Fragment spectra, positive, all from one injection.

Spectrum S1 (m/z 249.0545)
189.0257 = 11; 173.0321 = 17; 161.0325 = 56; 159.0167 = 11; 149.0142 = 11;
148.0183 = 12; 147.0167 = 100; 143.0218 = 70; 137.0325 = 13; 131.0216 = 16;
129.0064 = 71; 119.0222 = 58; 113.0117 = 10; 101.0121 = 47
Candidate ion formulas, none certain: C8H13N2O5S+, score 0.21. tR 0.3 min.

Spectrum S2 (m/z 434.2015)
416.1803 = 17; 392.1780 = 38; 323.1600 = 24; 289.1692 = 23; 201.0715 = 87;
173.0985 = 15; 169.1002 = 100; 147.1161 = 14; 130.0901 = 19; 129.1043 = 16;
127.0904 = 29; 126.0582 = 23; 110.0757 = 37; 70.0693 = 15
Fragments with one fitting formula: 129.1043 C6H13N2O+. tR 0.6 min.

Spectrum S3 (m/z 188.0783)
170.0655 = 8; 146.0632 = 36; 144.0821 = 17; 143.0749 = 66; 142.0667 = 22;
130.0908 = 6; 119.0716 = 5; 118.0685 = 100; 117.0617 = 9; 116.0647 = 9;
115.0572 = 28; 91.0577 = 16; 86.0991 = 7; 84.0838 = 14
Not annotated. tR 1.4 min.

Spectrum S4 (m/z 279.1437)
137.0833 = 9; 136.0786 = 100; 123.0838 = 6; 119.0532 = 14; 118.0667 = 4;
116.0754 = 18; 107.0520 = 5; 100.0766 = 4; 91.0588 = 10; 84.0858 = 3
Best ion formula, uncertain: C12H23O7+. This spectrum alone may not be enough to confirm it. Some main peaks are unassigned, so the spectrum may be mixed. tR 1.5 min.

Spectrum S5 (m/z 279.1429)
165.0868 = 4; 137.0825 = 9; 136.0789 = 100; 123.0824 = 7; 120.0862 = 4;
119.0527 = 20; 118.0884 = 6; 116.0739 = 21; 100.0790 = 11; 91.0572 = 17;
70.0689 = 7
Fragments with one fitting formula: 123.0824 C8H11O+, 118.0884 C5H12NO2+. tR 1.6 min.

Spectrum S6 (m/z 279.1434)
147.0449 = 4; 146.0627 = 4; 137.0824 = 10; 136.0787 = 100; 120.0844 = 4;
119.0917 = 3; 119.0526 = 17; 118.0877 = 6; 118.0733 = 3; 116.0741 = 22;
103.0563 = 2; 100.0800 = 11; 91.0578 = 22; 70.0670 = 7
Fragments with one fitting formula: 118.0877 C5H12NO2+, 70.0670 C4H8N+. tR 1.8 min.

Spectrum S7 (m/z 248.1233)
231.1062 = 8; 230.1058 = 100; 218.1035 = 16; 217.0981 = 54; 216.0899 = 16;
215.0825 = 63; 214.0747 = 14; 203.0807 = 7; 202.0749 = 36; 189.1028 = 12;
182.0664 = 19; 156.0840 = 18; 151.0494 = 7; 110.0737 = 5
Likely metal adduct ion. tR 2.5 min.

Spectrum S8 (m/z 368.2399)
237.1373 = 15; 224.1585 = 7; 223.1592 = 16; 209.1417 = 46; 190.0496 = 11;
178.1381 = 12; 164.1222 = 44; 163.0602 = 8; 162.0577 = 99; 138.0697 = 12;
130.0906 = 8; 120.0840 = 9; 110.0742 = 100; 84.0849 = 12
Unknown. tR 2.6 min.

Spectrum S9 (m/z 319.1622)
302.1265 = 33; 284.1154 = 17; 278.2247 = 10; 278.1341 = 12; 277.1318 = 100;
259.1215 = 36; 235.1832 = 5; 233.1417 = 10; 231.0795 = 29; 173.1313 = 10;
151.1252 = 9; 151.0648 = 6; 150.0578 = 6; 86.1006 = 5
Likely metal adduct ion. tR 2.8 min.

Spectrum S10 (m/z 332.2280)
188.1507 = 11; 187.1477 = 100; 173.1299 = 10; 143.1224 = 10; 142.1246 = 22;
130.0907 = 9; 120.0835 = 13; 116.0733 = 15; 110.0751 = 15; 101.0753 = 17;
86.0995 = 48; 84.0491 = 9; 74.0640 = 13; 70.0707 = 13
Fragments with one fitting formula: 142.1246 C8H16NO+. tR 2.8 min.

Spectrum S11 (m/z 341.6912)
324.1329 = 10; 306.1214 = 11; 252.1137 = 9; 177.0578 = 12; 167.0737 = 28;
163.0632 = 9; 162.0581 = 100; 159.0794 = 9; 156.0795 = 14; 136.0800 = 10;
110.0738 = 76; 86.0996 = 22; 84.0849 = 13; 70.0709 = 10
No confident match or formula. tR 2.9 min.

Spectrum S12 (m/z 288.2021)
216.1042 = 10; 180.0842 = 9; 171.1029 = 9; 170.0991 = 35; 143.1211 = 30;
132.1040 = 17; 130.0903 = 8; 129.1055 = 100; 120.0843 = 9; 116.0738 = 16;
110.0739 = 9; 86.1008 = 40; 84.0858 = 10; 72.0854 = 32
Fragments with one fitting formula: 132.1040 C6H14NO2+. tR 3.0 min.

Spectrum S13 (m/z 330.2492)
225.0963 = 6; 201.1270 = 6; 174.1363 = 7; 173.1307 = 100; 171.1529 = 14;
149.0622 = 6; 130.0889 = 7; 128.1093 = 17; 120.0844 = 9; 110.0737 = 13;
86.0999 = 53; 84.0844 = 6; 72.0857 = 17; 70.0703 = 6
Fragments with one fitting formula: 128.1093 C7H14NO+. tR 3.3 min.

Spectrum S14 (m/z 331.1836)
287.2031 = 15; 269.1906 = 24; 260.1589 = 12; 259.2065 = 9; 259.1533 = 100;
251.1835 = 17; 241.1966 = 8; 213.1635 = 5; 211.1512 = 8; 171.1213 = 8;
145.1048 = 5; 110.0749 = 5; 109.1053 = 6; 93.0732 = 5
Candidate ion formulas, none certain: C19H27N2OS+, score 0.09. tR 3.8 min.

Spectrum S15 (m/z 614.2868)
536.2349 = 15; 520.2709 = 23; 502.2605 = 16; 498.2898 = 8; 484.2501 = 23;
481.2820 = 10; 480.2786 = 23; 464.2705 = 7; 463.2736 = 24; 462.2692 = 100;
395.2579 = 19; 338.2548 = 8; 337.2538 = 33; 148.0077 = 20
[M+NH4]+ of C26H45NO10S2; a weak lead is 3-Sulfocholyltaurine, CC(CCC(=O)NCCS(=O)(=O)O)C1CCC2C3C(O)CC4CC(OS(=O)(=O)O)CCC4(C)C3CC(O)C12C or something close to it. The selected precursor is its M+1 isotope peak. tR 4.2 min.

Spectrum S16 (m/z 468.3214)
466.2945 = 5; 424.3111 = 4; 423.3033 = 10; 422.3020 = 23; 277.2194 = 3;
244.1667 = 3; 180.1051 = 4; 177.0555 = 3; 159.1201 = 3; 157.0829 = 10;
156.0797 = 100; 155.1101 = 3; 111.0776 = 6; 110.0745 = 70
[M+H]+ of C28H41N3O3; a weak lead is CCC=CCC=CCC=CCC=CCC=CCCCCCC(=O)NC(Cc1ncc[nH]1)C(=O)O or something close to it. This scan alone may not settle the call. tR 4.3 min.
Candidates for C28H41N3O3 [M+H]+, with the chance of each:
- CCC=CCC=CCC=CCC=CCC=CCCCCCC(=O)NC(Cc1ncc[nH]1)C(=O)O 18%
- something else 82%

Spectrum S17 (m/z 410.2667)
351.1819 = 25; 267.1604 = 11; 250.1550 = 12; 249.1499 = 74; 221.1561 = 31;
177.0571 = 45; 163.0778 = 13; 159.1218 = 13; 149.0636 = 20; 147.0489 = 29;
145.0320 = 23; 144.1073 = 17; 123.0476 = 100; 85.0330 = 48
No annotation. tR 4.3 min.

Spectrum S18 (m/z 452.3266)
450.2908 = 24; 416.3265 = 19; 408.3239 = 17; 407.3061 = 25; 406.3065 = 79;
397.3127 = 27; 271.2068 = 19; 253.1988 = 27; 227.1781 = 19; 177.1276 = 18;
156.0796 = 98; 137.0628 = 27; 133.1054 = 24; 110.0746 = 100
Neutral losses: CH3NO to 407.3061. tR 4.6 min.

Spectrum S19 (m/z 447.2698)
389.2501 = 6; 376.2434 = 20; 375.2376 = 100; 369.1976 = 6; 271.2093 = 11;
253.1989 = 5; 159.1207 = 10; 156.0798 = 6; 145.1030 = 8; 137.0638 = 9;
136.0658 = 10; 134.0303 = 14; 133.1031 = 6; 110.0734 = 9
Candidate ion formulas, none certain: C25H39N2O3S+, score 0.16. Fragments with one fitting formula: 145.1030 C11H13+. tR 4.6 min.

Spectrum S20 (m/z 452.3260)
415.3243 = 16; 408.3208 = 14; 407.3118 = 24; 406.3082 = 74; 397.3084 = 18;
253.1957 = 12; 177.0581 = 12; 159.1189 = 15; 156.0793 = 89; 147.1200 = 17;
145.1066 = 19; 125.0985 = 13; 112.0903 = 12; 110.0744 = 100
Fragments with one fitting formula: 159.1189 C12H15+. tR 4.6 min.

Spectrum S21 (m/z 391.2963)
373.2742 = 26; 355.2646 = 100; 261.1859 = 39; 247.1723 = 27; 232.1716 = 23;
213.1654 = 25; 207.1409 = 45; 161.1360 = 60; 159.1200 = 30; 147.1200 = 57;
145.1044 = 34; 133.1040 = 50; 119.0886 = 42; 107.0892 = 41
Not annotated. tR 4.9 min.

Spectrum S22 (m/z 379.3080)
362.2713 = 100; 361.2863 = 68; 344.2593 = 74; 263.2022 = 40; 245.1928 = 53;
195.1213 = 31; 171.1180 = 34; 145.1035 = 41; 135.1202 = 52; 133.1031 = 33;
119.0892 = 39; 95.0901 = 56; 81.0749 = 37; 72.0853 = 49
Fragments with one fitting formula: 171.1180 C13H15+. tR 5.0 min.

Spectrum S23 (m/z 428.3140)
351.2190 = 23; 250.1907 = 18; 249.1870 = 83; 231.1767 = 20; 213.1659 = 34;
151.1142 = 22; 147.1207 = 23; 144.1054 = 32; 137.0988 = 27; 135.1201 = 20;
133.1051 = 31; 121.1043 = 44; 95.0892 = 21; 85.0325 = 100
Unknown. tR 5.1 min.

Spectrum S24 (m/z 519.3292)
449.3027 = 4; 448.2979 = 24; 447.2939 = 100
Candidate ion formulas, none certain: C25H47N2O9+, score 0.13. tR 5.2 min.

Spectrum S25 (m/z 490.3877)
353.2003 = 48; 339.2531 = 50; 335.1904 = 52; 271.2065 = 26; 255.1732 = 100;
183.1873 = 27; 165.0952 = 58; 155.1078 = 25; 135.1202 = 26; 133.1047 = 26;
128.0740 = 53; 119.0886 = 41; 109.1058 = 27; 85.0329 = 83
Best ion formula, uncertain: C30H52NO4+. This scan alone may not settle the call. tR 5.3 min.

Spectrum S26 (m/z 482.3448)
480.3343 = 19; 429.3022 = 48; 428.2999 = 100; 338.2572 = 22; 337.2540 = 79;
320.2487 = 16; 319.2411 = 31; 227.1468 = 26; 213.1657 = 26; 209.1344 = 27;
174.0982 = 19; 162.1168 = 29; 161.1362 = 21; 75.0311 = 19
Unassigned. tR 5.6 min.

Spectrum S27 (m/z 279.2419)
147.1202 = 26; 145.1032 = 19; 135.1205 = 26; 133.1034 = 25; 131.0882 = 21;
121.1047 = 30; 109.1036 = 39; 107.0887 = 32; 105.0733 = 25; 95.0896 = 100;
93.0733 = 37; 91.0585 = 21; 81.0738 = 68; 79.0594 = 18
Unknown. tR 5.7 min.

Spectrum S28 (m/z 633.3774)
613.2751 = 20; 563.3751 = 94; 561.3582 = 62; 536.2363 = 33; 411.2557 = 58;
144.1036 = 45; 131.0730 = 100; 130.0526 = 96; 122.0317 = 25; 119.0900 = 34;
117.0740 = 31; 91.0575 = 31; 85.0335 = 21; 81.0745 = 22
Not annotated. tR 5.9 min.

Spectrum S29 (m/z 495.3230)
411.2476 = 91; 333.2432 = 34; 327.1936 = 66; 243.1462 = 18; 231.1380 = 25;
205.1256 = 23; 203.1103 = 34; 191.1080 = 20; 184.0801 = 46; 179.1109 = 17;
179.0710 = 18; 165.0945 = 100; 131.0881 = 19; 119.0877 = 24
Best ion formula, uncertain: C23H48N2O7P+. This ion alone may not settle the call. tR 6.4 min.

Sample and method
Source: Mus musculus
Instrument: impact
Preparation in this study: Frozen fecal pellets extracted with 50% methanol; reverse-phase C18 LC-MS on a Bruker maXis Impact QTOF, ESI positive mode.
Material: feces
Time: day 0 post-infection
Infection phase: pre
Method: LC-MS C18 positive ESI, maXis Impact
Extract: 50% methanol
Latitude and longitude as deposited: 32.84 N, 117.26 W
Treatment: Trypanosoma cruzi infection (CL+Luc)
Health: Chagas disease (infected)
Tags: Chagas, fecal, Trypanosoma cruzi
Accession: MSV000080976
